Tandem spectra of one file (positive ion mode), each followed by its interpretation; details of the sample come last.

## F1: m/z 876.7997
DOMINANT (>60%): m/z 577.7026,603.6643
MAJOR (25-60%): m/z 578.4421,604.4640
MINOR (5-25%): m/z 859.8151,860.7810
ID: Best ion formula, uncertain: C55H106NO6+. A better scan would help confirm this. Eluted at 28.1 min.

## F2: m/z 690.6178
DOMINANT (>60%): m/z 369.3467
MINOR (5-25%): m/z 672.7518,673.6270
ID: Best ion formula, uncertain: C47H80NO2+. Much of the strong signal is not assigned to this ion. Eluted at 28.4 min.

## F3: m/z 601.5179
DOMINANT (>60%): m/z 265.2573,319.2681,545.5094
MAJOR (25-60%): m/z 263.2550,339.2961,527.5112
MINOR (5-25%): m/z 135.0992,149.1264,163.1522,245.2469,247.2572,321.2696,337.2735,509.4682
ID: Best ion formula, uncertain: C39H69O4+. A better scan would help confirm this. Much of the strong signal is not assigned to this ion. Eluted at 27.7 min.

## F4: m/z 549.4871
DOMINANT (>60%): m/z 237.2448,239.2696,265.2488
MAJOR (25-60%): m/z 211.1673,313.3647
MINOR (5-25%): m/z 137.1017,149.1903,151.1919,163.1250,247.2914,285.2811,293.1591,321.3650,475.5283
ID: The ion is C35H65O4+. A better scan would help confirm this. Eluted at 27.7 min.

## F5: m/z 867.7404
DOMINANT (>60%): m/z 585.5430 [C36H73O5+],597.5068,611.5549
MAJOR (25-60%): m/z 587.5393,599.5361 [C38H72NaO3+],625.5521 [C40H74NaO3+]
MINOR (5-25%): m/z 563.5078,565.5654,575.5310,583.4608,586.4998,589.5759,613.5453
TRACE (<5%): m/z 577.5452
ID: The ion is C54H100NaO6+. Likely class: Glycerolipids. A better scan would help confirm this. (p = 0.92). Eluted at 28.1 min.

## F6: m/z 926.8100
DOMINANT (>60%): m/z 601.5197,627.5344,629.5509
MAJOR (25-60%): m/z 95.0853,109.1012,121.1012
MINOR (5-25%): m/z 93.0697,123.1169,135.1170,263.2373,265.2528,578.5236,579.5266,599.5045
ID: Best ion formula, uncertain: C59H106NO6+. Eluted at 27.8 min.

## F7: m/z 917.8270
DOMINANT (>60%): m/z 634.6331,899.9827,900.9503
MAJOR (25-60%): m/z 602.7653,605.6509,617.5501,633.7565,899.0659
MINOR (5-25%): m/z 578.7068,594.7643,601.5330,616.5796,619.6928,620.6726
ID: Best ion formula, uncertain: C57H109N2O6+. A better scan would help confirm this. Eluted at 28.2 min.

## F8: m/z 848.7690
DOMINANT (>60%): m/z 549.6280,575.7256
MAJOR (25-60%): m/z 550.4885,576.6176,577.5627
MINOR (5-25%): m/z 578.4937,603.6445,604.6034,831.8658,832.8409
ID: The ion is C53H102NO6+. A better scan would help confirm this. Eluted at 27.7 min.

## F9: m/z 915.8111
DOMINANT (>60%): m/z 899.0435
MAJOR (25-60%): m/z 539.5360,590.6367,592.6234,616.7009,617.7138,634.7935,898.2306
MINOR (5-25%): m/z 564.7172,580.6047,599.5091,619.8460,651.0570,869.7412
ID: Best ion formula, uncertain: C57H107N2O6+. This ion alone may not settle the call. Eluted at 27.7 min.

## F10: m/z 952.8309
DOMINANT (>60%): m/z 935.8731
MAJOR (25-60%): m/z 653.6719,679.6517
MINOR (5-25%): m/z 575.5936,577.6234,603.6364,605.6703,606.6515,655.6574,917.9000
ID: Best ion formula, uncertain: C61H110NO6+. Much of the strong signal is not assigned to this ion. Eluted at 28.0 min.

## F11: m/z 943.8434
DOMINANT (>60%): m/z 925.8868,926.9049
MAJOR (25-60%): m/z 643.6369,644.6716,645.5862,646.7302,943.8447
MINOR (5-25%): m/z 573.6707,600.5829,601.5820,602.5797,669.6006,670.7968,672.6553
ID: Best ion formula, uncertain: C59H111N2O6+. This ion alone may not settle the call. Eluted at 28.3 min.

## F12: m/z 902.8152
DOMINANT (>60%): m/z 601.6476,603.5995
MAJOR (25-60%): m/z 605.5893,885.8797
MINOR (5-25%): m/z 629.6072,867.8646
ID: Best ion formula, uncertain: C57H108NO6+. Eluted at 28.3 min.

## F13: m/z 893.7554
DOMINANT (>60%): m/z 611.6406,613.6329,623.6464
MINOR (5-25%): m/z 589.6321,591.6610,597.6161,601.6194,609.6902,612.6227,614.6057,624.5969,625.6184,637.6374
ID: The ion is C56H102NaO6+. A better scan would help confirm this. Eluted at 28.0 min.

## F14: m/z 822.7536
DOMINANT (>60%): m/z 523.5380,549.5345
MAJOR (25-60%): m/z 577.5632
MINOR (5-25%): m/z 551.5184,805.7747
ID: The ion is C51H100NO6+. A better scan would help confirm this. Eluted at 27.7 min.

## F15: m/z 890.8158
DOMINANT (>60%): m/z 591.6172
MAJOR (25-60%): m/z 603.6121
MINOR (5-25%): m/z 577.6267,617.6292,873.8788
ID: The ion is C56H108NO6+. A better scan would help confirm this. Eluted at 28.4 min.

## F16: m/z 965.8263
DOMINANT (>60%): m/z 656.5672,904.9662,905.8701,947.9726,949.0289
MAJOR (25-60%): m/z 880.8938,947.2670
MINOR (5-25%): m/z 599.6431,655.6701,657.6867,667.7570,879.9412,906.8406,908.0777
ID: Best ion formula, uncertain: C61H109N2O6+. This ion alone may not settle the call. Much of the strong signal is not assigned to this ion. Eluted at 27.6 min.

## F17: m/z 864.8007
DOMINANT (>60%): m/z 565.6970,577.6265 [C40H81O+],591.6088 [C40H79O2+]
MINOR (5-25%): m/z 563.6399,847.9081
ID: Best ion formula, uncertain: C54H106NO6+. (p = 0.72). Eluted at 28.4 min.

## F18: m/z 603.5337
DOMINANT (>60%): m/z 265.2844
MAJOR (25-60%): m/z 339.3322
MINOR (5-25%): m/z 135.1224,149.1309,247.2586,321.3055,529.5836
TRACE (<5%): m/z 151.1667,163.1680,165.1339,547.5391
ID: Best ion formula, uncertain: C39H71O4+. Much of the strong signal is not assigned to this ion. Eluted at 28.2 min.

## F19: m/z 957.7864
DOMINANT (>60%): m/z 673.6368 [C41H85O6+],675.6654,701.6903
MAJOR (25-60%): m/z 599.6096 [C40H80NaO+],625.6596
MINOR (5-25%): m/z 626.8134,627.6940,647.6255,651.6544,653.6799 [C43H89O3+],674.7619,676.6501,677.6548 [C46H86NaO+],702.6902
ID: Likely formula C61H106O6 ([M+Na]+, ion C61H106NaO6+). A better scan would help confirm this. (p = 0.87). Eluted at 28.1 min.

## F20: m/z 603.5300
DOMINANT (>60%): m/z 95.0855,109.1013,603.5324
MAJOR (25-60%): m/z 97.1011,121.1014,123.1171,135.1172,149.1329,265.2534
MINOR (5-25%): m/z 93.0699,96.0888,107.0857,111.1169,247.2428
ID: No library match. Candidate ion formulas, none certain: C34H71N2O6+ (86% of fragment height). Under C34H71N2O6+: fragment formulas: 265.2534 C18H33O+, 247.2428 C18H31+, 149.1329 C11H17+, 135.1172 C10H15+, 123.1171 C9H15+, 121.1014 C9H13+, 111.1169 C8H15+, 109.1013 C8H13+, 107.0857 C8H11+, 97.1011 C7H13+, 95.0855 C7H11+, 93.0699 C7H9+. Eluted at 27.8 min.

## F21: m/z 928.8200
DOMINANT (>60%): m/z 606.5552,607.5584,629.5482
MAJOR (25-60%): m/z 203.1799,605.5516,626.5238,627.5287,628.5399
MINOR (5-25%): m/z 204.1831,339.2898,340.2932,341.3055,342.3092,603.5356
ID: Best ion formula, uncertain: C59H108NO6+. What was isolated is the M+2 isotope of that ion. Eluted at 28.2 min.

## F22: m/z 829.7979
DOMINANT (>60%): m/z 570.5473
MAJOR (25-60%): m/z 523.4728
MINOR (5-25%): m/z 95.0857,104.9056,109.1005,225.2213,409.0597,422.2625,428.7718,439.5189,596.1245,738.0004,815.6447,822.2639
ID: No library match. No confident formula. By mass alone: 109.1005 C8H13+, 95.0857 C7H11+. Eluted at 27.6 min.

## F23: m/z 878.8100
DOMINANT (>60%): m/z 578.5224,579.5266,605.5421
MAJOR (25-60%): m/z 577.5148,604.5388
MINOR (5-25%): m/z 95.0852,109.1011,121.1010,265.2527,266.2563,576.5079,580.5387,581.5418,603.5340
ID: Best ion formula, uncertain: C55H106NO6+. What was isolated is the M+2 isotope of that ion. Eluted at 28.3 min.

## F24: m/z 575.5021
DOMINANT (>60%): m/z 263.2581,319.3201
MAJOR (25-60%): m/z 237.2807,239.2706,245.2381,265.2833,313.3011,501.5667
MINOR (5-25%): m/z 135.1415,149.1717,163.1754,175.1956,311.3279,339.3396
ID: The ion is C37H67O4+. A better scan would help confirm this. Much of the strong signal is not assigned to this ion. Eluted at 27.7 min.

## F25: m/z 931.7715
DOMINANT (>60%): m/z 599.5594 [C37H75O5+],649.5918,675.6121
MAJOR (25-60%): m/z 625.5960,647.5842
MINOR (5-25%): m/z 577.5573 [C38H73O3+],600.5132,627.5712,648.9495,650.5630,651.5899,653.6141,676.5851
TRACE (<5%): m/z 913.9131
ID: The ion is C59H104NaO6+. Likely class: Glycerolipids. A better scan would help confirm this. (p = 0.95). Eluted at 28.1 min.

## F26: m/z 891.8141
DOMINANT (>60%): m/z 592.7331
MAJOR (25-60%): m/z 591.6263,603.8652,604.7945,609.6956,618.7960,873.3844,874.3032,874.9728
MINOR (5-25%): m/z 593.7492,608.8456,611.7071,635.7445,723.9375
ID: Best ion formula, uncertain: C55H107N2O6+. This ion alone may not settle the call. Eluted at 28.3 min.

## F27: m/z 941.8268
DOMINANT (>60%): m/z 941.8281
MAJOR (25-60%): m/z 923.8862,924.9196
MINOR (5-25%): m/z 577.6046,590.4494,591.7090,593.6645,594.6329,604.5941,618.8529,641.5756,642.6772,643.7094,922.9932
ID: Best ion formula, uncertain: C59H109N2O6+. This ion alone may not settle the call. Eluted at 27.8 min.

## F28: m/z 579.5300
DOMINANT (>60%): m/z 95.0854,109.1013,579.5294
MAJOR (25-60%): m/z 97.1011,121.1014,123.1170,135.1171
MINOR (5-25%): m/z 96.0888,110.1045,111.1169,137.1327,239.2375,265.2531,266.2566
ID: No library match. No confident formula. By mass alone: 137.1327 C10H17+, 135.1171 C10H15+, 123.1170 C9H15+, 121.1014 C9H13+, 111.1169 C8H15+, 109.1013 C8H13+, 97.1011 C7H13+, 95.0854 C7H11+. Eluted at 28.2 min.

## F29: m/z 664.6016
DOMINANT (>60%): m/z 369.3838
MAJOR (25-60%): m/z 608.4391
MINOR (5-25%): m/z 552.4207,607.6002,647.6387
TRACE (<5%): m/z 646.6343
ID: Best ion formula, uncertain: C45H78NO2+. A better scan would help confirm this. Much of the strong signal is not assigned to this ion. Eluted at 28.0 min.

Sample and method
Species: Homo sapiens
Instrument: LTQ Velos ETD
Method: LC-MS/MS lipidomics, positive mode
Material: blood plasma
Title: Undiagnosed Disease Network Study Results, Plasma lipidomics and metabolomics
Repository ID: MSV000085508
